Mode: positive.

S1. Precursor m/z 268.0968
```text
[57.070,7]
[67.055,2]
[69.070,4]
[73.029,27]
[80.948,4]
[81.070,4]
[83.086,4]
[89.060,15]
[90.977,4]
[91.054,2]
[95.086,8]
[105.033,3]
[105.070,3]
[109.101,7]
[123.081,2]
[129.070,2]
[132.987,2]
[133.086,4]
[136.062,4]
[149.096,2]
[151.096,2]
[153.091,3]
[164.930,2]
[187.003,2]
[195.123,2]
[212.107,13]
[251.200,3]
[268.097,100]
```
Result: Likely formula C16H13NO3 ([M+H]+, ion C16H14NO3+). It comes off at 3.8 min.

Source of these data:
Organism: Homo sapiens
Mass spectrometer: Q Exactive
Method: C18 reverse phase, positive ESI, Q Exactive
Run type: standard
Extract: ethanol-water (9:1)
